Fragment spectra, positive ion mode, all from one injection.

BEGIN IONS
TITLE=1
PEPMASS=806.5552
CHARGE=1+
146.981 24
156.949 10
184.071 100 C5H15NO4P+
185.074 11
194.998 11
262.250 7 C18H32N+
268.268 6
284.864 10
408.723 6
497.220 8
502.324 7 C26H49NO6P+
546.411 9 C33H56NO5+
558.401 9
622.481 14
623.490 7
624.602 13 C43H78NO+
625.518 8
626.570 7
626.594 9
627.588 7
628.572 10
676.337 6
704.217 8
746.455 6
748.548 10
750.566 7
783.560 6
806.553 28
END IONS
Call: A weak lead: PC 38:6, C46H80NO8P, [M+H]+. A better scan would help confirm this. (p = 0.67). Retention 14.0 min. Energy setting: 20.

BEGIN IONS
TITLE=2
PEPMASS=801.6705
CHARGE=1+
60.079 9 C3H10N+
108.960 12
124.997 8 C4HN2O3+
137.132 7 C10H17+
184.071 100 C5H15NO4P+
185.073 12
186.075 5
229.193 5 C17H25+
292.964 7
358.242 5
359.210 6
369.352 7 C27H45+
392.227 5
448.265 4
480.376 5 C25H55NO5P+
481.949 5
541.760 4
542.483 6
619.517 5 C34H72N2O5P+
619.558 5
661.598 6
667.071 8
745.471 3
761.372 7
799.662 27
801.675 12 C46H94N2O6P+ (precursor)
END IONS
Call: Likely formula C46H93N2O6P ([M+H]+, ion C46H94N2O6P+). A better scan would help confirm this. (p = 0.75). Retention 14.0 min. Energy setting: 20.

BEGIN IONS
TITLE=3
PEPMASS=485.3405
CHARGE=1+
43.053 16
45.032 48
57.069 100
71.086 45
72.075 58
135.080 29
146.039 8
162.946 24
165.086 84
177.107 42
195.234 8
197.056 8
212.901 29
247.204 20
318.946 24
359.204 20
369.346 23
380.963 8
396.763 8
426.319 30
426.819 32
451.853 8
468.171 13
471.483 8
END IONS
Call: Low-mass fragments fit 71.086 C5H11+, 57.069 C4H9+, 45.032 C2H5O+, 43.053 C3H7+. Retention 14.0 min. Energy setting: 20.

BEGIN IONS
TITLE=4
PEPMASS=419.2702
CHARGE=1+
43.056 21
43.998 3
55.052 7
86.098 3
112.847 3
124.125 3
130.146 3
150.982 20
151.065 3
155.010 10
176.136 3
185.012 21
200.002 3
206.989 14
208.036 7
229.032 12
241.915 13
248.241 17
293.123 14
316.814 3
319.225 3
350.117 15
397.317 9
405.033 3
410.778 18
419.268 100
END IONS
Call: Low-mass fragments fit 86.098 C5H12N+, 55.052 C4H7+. Retention 14.0 min. Energy setting: 20.

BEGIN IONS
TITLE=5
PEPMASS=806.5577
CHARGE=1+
146.979 7
184.071 100 C5H15NO4P+
226.946 9
274.259 11
291.262 6
314.274 5
341.299 5
371.155 8
523.259 7
575.865 9
577.519 7 C37H69O4+
602.509 13
622.482 5
623.487 6
624.563 6
625.511 7
625.567 9
626.568 7
648.569 9
694.591 9
747.478 9
748.482 7 C42H71NO8P+
753.570 5
774.462 10
780.535 7
782.552 11
804.545 10
806.558 33 C46H81NO8P+ (precursor)
END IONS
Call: Ion formula probably C46H81NO8P+. (p = 0.58). Retention 14.0 min. Energy setting: 20.

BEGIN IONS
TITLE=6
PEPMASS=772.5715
104.107 8 C5H14NO+
184.071 100 C5H15NO4P+
184.912 2
185.073 18
186.074 11
191.139 11
194.997 12
252.263 8
264.265 12 C18H34N+
319.857 10
351.852 8
384.329 7
400.898 4
464.384 7 C25H55NO4P+
494.182 7
495.357 8 C29H52O4P+
558.874 5
584.150 3
631.151 7
633.573 5
687.985 7
716.541 4
729.396 4
770.552 6
770.592 17
772.576 22 C43H83NO8P+ (precursor)
END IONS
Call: Ion formula probably C43H83NO8P+. Retention 14.0 min. Energy setting: 20.

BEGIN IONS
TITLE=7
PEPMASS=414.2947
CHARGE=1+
45.034 100 C2H5O+
57.068 38 C4H9+
64.899 9
68.095 9
72.964 9
98.107 9
103.051 54
119.085 38 C9H11+
147.115 34 C11H15+
148.986 43
161.131 60 C12H17+
181.953 9
213.907 9
220.749 9
257.212 9
267.204 39
278.280 87 C19H36N+
292.292 50
321.252 37
339.044 17
340.007 9
355.210 21
402.065 10
414.290 27
END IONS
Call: Ion formula probably C26H40NO3+. Another ion of the same compound would help confirm this. (p = 0.55). Retention 14.0 min. Energy setting: 20.

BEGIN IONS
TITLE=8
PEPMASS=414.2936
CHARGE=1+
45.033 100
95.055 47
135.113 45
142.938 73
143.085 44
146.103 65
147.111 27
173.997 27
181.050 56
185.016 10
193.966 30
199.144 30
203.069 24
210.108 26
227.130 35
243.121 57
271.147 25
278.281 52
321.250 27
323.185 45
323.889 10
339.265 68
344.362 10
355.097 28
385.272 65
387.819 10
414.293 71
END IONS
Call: Precursor loses C2H5NO2 to 339.265. Low-mass fragments fit 45.033 C2H5O+. Retention 13.9 min. Energy setting: 20.

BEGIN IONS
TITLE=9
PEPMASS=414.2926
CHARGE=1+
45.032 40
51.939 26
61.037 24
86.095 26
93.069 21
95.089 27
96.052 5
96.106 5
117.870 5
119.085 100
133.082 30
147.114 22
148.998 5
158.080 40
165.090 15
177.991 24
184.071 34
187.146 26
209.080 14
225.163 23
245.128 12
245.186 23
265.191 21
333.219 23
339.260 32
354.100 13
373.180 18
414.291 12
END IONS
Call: Tentative formulas, best first: C21H40N3O5+ 0.16. Precursor loses C2H5NO2 to 339.260. Low-mass fragments fit 86.095 C5H12N+, 45.032 C2H5O+. Retention 13.9 min. Energy setting: 20.

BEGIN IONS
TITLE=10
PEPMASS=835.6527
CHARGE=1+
57.068 35 C4H9+
93.069 30
146.978 22
184.069 66
444.211 23
446.138 67
468.247 29 C22H40NNaO6P+
585.471 27
606.547 24
628.588 23
630.611 22
651.521 53
651.582 52
652.537 26
652.588 32
653.592 100
655.596 24
671.428 24
685.361 45
689.907 29
694.509 24 C38H74NNaO6P+
703.879 34
712.803 27
775.562 58
776.581 48 C44H84NNaO6P+
777.583 27 C43H83N2NaO6P+
833.633 33
835.655 77 C47H93N2NaO6P+ (precursor)
END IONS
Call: A weak lead: SM 42:2;O2, C47H93N2O6P, [M+Na]+. A better scan would help confirm this. (p = 0.67). Retention 14.0 min. Energy setting: 20.

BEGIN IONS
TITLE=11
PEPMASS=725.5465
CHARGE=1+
43.029 10
58.066 17 C3H8N+
59.047 14 C3H7O+
85.096 2
118.085 2 C5H12NO2+
133.004 2
179.030 8
184.070 21 C5H15NO4P+
200.010 2 C7H7NO4P+
228.131 9
243.133 7
361.267 3
369.349 9
382.184 10
400.208 9
503.498 11
542.483 11
543.490 13
544.584 6 C38H74N+
544.621 8
592.328 15
610.995 7
626.510 5
630.473 7
666.470 17
690.109 4
723.543 12
725.548 100
END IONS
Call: A weak lead: SM 36:4;O2, C41H77N2O6P, [M+H]+. A better scan would help confirm this. (p = 0.66). Retention 14.0 min. Energy setting: 20.

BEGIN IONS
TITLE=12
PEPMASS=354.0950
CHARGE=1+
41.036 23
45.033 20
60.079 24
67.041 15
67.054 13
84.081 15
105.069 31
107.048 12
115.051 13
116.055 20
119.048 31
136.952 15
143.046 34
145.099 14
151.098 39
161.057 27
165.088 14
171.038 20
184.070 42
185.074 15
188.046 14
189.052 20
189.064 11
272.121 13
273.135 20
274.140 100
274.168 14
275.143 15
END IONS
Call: Tentative formulas, best first: C11H20N3O8S+ 0.14. Precursor loses SO3 to 274.140. Low-mass fragments fit 84.081 C5H10N+, 60.079 C3H10N+, 45.033 C2H5O+. Retention 13.9 min. Energy setting: 20.

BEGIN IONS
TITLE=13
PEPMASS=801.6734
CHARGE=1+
45.032 7 C2H5O+
124.997 6 C4HN2O3+
184.071 100 C5H15NO4P+
185.076 6
186.070 7
194.998 10
445.945 6
516.000 4
618.551 2
621.487 3
660.955 3
664.196 5
664.709 9
736.104 5
739.510 6
742.526 5
782.552 3
799.580 5
799.661 11
801.672 10 C46H94N2O6P+ (precursor)
END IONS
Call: Likely formula C46H93N2O6P ([M+H]+, ion C46H94N2O6P+). (p = 0.81). Retention 13.9 min. Energy setting: 20.

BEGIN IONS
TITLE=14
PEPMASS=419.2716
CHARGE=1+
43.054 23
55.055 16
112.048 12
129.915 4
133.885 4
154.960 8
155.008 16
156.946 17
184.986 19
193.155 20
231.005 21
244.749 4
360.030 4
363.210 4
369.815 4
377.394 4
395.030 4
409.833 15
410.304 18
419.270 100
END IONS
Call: Precursor loses C4H8 to 363.210. Low-mass fragments fit 112.048 C4H6N3O+, 55.055 C4H7+, 43.054 C3H7+. Retention 14.0 min. Energy setting: 20.

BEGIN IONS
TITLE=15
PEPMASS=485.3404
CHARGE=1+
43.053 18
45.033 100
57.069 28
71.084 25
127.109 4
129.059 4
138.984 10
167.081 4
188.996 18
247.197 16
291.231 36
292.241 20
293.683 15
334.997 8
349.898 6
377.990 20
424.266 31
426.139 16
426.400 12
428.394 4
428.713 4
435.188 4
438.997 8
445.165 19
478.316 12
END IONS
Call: Low-mass fragments fit 71.084 C5H11+, 57.069 C4H9+, 45.033 C2H5O+, 43.053 C3H7+. Retention 13.9 min. Energy setting: 20.

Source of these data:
Source: Homo sapiens
MS platform: Bruker TIMS tof MS
Material: urine
Extract: untreated raw urine
Sample: chromatography: Reversed phase; Bruker Intensity Solo 1.8 C18-2 (2.1 × 100 mm 1.8 μm 90 Å); factor: Metabolite peak Area
Study: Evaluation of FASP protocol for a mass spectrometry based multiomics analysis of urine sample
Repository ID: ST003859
